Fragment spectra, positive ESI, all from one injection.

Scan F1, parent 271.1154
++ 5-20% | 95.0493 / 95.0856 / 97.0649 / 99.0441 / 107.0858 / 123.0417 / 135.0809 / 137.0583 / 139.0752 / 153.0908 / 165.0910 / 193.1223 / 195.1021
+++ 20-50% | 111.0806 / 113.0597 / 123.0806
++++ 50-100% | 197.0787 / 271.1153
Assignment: Likely formula C11H20O6 ([M+Na]+, ion C11H20NaO6+). This ion alone may not settle the call. Elutes at 4.7 min.
Annotated peaks: 95.0493 C6H7O+ (C5H13NaO5 lost); 95.0856 C7H11+ (C4H9NaO6 lost); 97.0649 C6H9O+ (C5H11NaO5 lost); 99.0441 C5H7O2+ (C6H13NaO4 lost); 107.0858 C8H11+ (C3H9NaO6 lost); 111.0806 C7H11O+ (C4H9NaO5 lost); 113.0597 C6H9O2+ (C5H11NaO4 lost); 123.0417 C5H8NaO2+ (C6H12O4 lost); 135.0809 C9H11O+ (C2H9NaO5 lost); 137.0583 C6H10NaO2+ (C5H10O4 lost); 139.0752 C8H11O2+ (C3H9NaO4 lost); 153.0908 C9H13O2+ (C2H7NaO4 lost); 165.0910 C10H13O2+ (CH7NaO4 lost); 195.1021 C11H15O3+ (H5NaO3 lost); 197.0787 C8H14NaO4+ (C3H6O2 lost); 271.1153 precursor

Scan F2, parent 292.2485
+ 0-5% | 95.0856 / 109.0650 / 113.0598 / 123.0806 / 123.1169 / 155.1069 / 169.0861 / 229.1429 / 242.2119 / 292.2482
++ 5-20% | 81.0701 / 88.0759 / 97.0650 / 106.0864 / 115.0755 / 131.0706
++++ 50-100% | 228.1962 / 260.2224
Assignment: Likely formula C15H33NO4 ([M+H]+, ion C15H34NO4+). Elutes at 4.2 min.
Annotated peaks: 81.0701 C6H9+; 88.0759 C4H10NO+; 97.0650 C6H9O+ (C9H25NO3 lost); 106.0864 C4H12NO2+ (C11H22O2 lost); 115.0755 C6H11O2+ (C9H23NO2 lost); 131.0706 C6H11O3+ (C9H23NO lost); 228.1962 C13H26NO2+ (C2H8O2 lost); 260.2224 C14H30NO3+ (CH4O lost); 292.2482 precursor

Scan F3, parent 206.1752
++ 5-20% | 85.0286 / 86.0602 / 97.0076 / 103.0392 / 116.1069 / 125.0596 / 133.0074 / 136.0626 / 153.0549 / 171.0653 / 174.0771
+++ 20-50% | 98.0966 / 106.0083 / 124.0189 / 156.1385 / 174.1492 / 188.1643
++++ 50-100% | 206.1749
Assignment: Tentative composition C10H24NO3+. Elutes at 0.9 min.
Annotated peaks: 85.0286 C4H5O2+ (C6H19NO lost); 86.0602 C4H8NO+ (C6H16O2 lost); 98.0966 C6H12N+ (C4H12O3 lost); 103.0392 C4H7O3+ (C6H17N lost); 116.1069 C6H14NO+ (C4H10O2 lost); 156.1385 C9H18NO+ (CH6O2 lost); 174.1492 C9H20NO2+ (CH4O lost); 188.1643 C10H22NO2+ (H2O lost); 206.1749 precursor

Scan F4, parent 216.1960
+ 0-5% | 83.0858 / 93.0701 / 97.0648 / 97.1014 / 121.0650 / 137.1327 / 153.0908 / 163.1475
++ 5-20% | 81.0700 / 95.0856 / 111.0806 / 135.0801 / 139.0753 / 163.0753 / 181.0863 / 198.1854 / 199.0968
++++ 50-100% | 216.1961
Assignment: Tentative composition C12H26NO2+. Elutes at 3.4 min.

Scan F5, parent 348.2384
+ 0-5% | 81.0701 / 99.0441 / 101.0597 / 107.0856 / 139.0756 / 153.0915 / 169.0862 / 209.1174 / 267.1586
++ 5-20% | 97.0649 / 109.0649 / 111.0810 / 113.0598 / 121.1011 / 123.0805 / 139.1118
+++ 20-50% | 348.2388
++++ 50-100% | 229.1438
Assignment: Likely formula C17H30O6 ([M+NH4]+, ion C17H34NO6+). Elutes at 4.5 min.
Annotated peaks: 97.0649 C6H9O+; 109.0649 C7H9O+; 111.0810 C7H11O+; 113.0598 C6H9O2+; 121.1011 C9H13+; 139.0756 C8H11O2+; 139.1118 C9H15O+; 153.0915 C9H13O2+ (C8H21NO4 lost); 229.1438 C12H21O4+ (C5H13NO2 lost); 267.1586 C15H23O4+ (C2H11NO2 lost); 348.2388 precursor

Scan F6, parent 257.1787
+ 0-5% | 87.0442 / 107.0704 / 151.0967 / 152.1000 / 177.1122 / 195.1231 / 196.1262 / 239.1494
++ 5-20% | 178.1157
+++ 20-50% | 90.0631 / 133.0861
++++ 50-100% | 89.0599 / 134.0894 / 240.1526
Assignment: Losses from the precursor: NH3 to 240.1526. No formula scored well. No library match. Elutes at 2.3 min.

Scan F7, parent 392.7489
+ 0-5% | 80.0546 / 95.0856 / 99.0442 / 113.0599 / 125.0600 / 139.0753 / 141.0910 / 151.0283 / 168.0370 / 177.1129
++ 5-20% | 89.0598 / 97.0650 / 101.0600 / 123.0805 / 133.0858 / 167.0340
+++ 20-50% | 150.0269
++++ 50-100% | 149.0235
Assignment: Fragments with one fitting formula: 133.0858 C6H13O3+, 101.0600 C5H9O2+, 97.0650 C6H9O+, 89.0598 C4H9O2+. No formula scored well. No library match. Elutes at 4.9 min.

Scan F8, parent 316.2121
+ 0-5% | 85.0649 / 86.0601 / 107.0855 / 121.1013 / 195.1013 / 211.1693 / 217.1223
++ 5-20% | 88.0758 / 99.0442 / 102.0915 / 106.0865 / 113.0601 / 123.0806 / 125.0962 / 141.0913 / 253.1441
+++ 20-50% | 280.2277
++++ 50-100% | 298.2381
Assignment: Likely formula C16H26O5 ([M+NH4]+, ion C16H30NO5+). Elutes at 4.1 min.

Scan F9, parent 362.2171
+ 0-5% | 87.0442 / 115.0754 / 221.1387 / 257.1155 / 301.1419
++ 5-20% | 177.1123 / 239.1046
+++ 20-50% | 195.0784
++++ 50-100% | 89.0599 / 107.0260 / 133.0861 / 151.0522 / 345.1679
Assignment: Fragments with one fitting formula: 133.0861 C6H13O3+, 89.0599 C4H9O2+. No formula scored well. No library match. Elutes at 4.7 min.

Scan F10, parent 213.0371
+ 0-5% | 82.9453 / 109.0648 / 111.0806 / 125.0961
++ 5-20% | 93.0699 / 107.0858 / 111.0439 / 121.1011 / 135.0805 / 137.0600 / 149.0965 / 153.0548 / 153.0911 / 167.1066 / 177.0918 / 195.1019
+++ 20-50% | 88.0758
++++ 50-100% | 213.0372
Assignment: Fragments with one fitting formula: 111.0439 C6H7O2+. No formula scored well. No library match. Elutes at 2.1 min.

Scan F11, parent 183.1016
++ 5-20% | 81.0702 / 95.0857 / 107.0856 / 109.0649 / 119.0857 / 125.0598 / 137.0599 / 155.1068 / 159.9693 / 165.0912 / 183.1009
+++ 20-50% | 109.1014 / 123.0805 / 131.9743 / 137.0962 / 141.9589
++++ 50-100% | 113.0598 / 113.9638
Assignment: Likely formula C10H14O3 ([M+H]+, ion C10H15O3+). Elutes at 4.8 min.
Annotated peaks: 81.0702 C6H9+ (C4H6O3 lost); 95.0857 C7H11+ (C3H4O3 lost); 107.0856 C8H11+ (C2H4O3 lost); 109.0649 C7H9O+ (C3H6O2 lost); 109.1014 C8H13+ (C2H2O3 lost); 113.0598 C6H9O2+ (C4H6O lost); 119.0857 C9H11+ (CH2O2 + H2O lost); 125.0598 C7H9O2+ (C3H6O lost); 137.0599 C8H9O2+ (C2H6O lost); 137.0962 C9H13O+ (CH2O2 lost); 155.1068 C9H15O2+ (CO lost); 165.0912 C10H13O2+ (H2O lost); 183.1009 precursor

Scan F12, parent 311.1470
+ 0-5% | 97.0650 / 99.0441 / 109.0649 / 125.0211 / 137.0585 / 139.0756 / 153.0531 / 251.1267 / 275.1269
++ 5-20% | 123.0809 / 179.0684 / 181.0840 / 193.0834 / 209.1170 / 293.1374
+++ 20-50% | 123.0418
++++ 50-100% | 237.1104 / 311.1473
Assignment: Tentative composition C14H24NaO6+. Elutes at 4.4 min.
Annotated peaks: 97.0650 C6H9O+; 99.0441 C5H7O2+; 109.0649 C7H9O+; 123.0418 C5H8NaO2+ (C9H16O4 lost); 125.0211 C4H6NaO3+ (C10H18O3 lost); 139.0756 C8H11O2+ (C6H13NaO4 lost); 153.0531 C6H10NaO3+ (C8H14O3 lost); 179.0684 C8H12NaO3+ (C6H12O3 lost); 181.0840 C8H14NaO3+ (C6H10O3 lost); 193.0834 C9H14NaO3+ (C5H10O3 lost); 209.1170 C12H17O3+ (C2H7NaO3 lost); 237.1104 C11H18NaO4+ (C3H6O2 lost); 251.1267 C12H20NaO4+ (C2H4O2 lost); 311.1473 precursor

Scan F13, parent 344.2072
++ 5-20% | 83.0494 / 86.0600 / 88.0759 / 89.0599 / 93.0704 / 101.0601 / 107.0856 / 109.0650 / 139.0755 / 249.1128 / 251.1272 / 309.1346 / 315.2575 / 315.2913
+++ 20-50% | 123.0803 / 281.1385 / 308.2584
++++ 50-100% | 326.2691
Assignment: Tentative composition C17H30NO6+. Elutes at 5.1 min.
Annotated peaks: 83.0494 C5H7O+; 86.0600 C4H8NO+; 88.0759 C4H10NO+; 89.0599 C4H9O2+; 93.0704 C7H9+; 101.0601 C5H9O2+; 107.0856 C8H11+; 109.0650 C7H9O+; 139.0755 C8H11O2+; 249.1128 C14H17O4+ (C3H13NO2 lost); 251.1272 C14H19O4+ (C3H11NO2 lost); 281.1385 C15H21O5+ (C2H9NO lost)

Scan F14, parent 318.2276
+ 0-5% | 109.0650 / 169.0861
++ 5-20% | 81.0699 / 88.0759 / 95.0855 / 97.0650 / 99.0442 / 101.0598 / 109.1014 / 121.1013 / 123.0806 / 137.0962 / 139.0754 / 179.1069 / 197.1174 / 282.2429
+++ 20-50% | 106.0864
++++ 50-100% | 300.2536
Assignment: Fragments with one fitting formula: 109.1014 C8H13+, 106.0864 C4H12NO2+, 101.0598 C5H9O2+, 99.0442 C5H7O2+, 97.0650 C6H9O+, 95.0855 C7H11+, 88.0759 C4H10NO+, 81.0699 C6H9+. No formula scored well. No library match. Elutes at 3.9 min.

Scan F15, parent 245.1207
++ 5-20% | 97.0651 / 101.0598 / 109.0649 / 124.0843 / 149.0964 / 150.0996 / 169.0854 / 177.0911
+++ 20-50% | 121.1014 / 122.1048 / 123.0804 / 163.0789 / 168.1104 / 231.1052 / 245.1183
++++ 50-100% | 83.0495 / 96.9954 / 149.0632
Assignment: Tentative formulas, best first: C12H21O3S+ (score 0.59, explains 76%). Under C12H21O3S+: peaks explained: 231.1052 C11H19O3S+, 177.0911 C11H13O2+, 169.0854 C9H13O3+, 163.0789 C7H15O2S+, 149.0964 C10H13O+, 149.0632 C6H13O2S+, 121.1014 C9H13+, 109.0649 C7H9O+, 101.0598 C5H9O2+, 97.0651 C6H9O+, 96.9954 CH5O3S+, 83.0495 C5H7O+. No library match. Elutes at 5.0 min.

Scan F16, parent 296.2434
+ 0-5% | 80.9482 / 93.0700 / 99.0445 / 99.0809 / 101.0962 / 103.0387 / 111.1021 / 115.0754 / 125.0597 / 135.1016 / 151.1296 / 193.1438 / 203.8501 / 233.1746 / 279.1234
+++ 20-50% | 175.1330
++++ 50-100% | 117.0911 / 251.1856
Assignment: Tentatively CCOCC(C)OCC(C)OCC(C)OCC(C)O (C14H30O5, [M+NH4]+). Class: Organooxygen compounds. Elutes at 4.5 min.
Annotated peaks: 117.0911 C6H13O2+ (C8H21NO3 lost); 135.1016 C6H15O3+ (C8H19NO2 lost); 251.1856 C12H27O5+ (C2H7N lost)
Ranked candidates for C14H30O5 [M+NH4]+: CCOCC(C)OCC(C)OCC(C)OCC(C)O: 62%; 2-[2-[2-(2-ethoxypropoxy)propoxy]propoxy]propan-1-ol, CCOC(C)COC(C)COC(C)COC(C)CO: 6%; not listed: 32%

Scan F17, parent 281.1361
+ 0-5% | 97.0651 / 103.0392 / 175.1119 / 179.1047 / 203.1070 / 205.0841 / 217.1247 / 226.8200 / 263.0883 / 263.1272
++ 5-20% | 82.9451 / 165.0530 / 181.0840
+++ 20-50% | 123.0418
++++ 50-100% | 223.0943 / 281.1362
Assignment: Likely formula C13H22O5 ([M+Na]+, ion C13H22NaO5+). Elutes at 3.7 min.
Annotated peaks: 123.0418 C5H8NaO2+ (C8H14O3 lost); 165.0530 C7H10NaO3+ (C6H12O2 lost); 181.0840 C8H14NaO3+ (C5H8O2 lost); 223.0943 C10H16NaO4+ (C3H6O lost); 281.1362 precursor

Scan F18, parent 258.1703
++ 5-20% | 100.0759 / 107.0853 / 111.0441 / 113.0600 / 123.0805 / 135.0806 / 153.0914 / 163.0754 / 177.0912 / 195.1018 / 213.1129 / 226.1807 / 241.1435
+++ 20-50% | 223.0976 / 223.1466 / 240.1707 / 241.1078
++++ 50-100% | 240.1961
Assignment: Tentative composition C13H24NO4+. Much of the strong signal is not assigned to this ion. Elutes at 3.8 min.

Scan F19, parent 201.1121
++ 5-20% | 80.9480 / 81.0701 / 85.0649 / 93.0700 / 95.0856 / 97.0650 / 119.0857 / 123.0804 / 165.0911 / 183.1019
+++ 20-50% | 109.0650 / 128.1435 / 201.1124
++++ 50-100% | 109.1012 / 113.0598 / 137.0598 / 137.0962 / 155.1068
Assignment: Likely formula C10H16O4 ([M+H]+, ion C10H17O4+). Elutes at 4.8 min.
Annotated peaks: 81.0701 C6H9+ (C4H8O4 lost); 85.0649 C5H9O+ (C5H8O3 lost); 93.0700 C7H9+ (C3H8O4 lost); 95.0856 C7H11+ (C3H6O4 lost); 97.0650 C6H9O+ (C4H8O3 lost); 109.0650 C7H9O+ (C3H8O3 lost); 109.1012 C8H13+ (C2H4O4 lost); 113.0598 C6H9O2+ (C4H8O2 lost); 119.0857 C9H11+ (CH6O4 lost); 137.0598 C8H9O2+ (C2H8O2 lost); 137.0962 C9H13O+ (CH2O2 + H2O lost); 155.1068 C9H15O2+ (CH2O2 lost); 165.0911 C10H13O2+ (2 H2O lost); 183.1019 C10H15O3+ (H2O lost); 201.1124 precursor

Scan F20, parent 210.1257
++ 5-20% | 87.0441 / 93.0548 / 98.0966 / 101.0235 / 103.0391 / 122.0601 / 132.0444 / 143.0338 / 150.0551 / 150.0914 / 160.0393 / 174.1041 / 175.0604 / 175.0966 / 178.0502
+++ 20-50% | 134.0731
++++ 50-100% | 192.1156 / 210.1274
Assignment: Losses from the precursor: H2O to 192.1156, 2 H2O to 174.1041. Fragments with one fitting formula: 122.0601 C7H8NO+, 98.0966 C6H12N+, 87.0441 C4H7O2+. Tentative formulas, best first: C8H21NO3P+ (score 0.86, explains 59%). Top candidate: [M+H]+ of C8H20NO3P. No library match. Elutes at 0.9 min.

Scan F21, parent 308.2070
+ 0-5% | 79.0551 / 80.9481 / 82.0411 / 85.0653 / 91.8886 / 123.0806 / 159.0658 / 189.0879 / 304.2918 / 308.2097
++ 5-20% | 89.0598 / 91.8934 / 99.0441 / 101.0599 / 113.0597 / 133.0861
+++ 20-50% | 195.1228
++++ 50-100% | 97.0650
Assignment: Tentative composition C14H30NO6+. Elutes at 4.6 min.
Annotated peaks: 89.0598 C4H9O2+; 97.0650 C6H9O+; 99.0441 C5H7O2+; 101.0599 C5H9O2+; 113.0597 C6H9O2+ (C8H21NO4 lost); 133.0861 C6H13O3+ (C8H17NO3 lost); 195.1228 C8H19O5+ (C6H11NO lost); 308.2097 precursor

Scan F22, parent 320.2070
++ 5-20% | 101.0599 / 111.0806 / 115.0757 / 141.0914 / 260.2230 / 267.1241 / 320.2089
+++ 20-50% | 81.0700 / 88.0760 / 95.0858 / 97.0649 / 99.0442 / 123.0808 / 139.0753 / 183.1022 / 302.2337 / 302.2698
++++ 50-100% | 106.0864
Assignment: Tentative composition C15H30NO6+. Elutes at 3.7 min.
Annotated peaks: 81.0700 C6H9+; 95.0858 C7H11+; 97.0649 C6H9O+; 99.0442 C5H7O2+; 101.0599 C5H9O2+; 111.0806 C7H11O+; 115.0757 C6H11O2+; 139.0753 C8H11O2+ (C7H19NO4 lost); 141.0914 C8H13O2+ (C7H17NO4 lost); 320.2089 precursor

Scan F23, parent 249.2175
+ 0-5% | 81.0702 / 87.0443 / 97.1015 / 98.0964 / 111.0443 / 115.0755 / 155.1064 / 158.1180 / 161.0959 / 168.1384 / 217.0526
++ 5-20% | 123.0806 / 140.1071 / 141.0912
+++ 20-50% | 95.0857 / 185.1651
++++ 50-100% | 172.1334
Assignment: Tentative formulas, best first: C12H29N2O3+ (score 0.76, explains 72%). Under C12H29N2O3+: assigned ions: 185.1651 C10H21N2O+, 172.1334 C9H18NO2+, 95.0857 C7H11+. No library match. Elutes at 4.7 min.

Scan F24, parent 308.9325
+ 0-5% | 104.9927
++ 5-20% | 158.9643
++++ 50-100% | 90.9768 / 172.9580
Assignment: Likely inorganic or metal-containing ion. Elutes at 0.6 min.

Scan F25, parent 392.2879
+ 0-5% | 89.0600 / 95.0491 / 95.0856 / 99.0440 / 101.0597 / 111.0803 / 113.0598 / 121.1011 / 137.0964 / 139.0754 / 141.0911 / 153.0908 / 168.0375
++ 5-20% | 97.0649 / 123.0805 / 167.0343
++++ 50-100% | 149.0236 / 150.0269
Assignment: Fragments with one fitting formula: 97.0649 C6H9O+. No formula scored well. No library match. Elutes at 4.9 min.

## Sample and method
Source given for the study: Ocean Environmental Samples
MS platform: Q Exactive
Sample metadata: method: Q Exactive LC-MS
Study: 220420 PlumesBlooms EnvMetabOrbi
Tags: Ocean
MassIVE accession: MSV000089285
